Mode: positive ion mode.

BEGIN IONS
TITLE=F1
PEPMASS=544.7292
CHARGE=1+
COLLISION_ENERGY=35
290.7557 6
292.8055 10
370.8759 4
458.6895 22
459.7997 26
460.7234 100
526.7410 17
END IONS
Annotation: Reads as inorganic or metal-containing ion. Observed at 678 s.

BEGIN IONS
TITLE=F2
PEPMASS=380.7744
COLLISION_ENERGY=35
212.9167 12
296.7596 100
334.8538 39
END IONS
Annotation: Reads as inorganic or metal-containing ion. Observed at 681 s.

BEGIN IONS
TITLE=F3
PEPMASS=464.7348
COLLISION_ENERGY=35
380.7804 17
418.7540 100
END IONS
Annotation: Reads as inorganic or metal-containing ion. Observed at 681 s.

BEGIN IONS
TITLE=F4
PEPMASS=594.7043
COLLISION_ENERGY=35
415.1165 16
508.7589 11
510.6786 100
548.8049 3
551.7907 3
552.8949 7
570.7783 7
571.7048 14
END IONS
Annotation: Reads as inorganic or metal-containing ion. Observed at 682 s.

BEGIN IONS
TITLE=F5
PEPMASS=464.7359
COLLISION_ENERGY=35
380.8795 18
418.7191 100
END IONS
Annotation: Reads as inorganic or metal-containing ion. This scan alone may not settle the call. Observed at 685 s.

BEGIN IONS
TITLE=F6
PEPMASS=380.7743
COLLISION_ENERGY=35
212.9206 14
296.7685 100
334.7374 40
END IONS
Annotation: Reads as inorganic or metal-containing ion. This scan alone may not settle the call. Observed at 685 s.

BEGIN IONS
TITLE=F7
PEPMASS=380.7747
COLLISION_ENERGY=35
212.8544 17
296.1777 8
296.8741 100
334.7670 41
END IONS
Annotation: Reads as inorganic or metal-containing ion. Observed at 689 s.

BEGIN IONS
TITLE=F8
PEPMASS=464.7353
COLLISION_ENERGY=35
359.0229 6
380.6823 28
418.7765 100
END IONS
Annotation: Reads as inorganic or metal-containing ion. Observed at 690 s.

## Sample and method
Listed for the study as a whole: Petroselinum crispum, blank sample
Mass spectrometer: LTQ-FT (Thermo Fisher Scientific)
Sample metadata: cultivar: Paramount; organism: Petroselinum crispum; treatment: cultivation shelf grown, 15N labeled; tissue: root
Data set: LC-MS analysis of parsley
Accession: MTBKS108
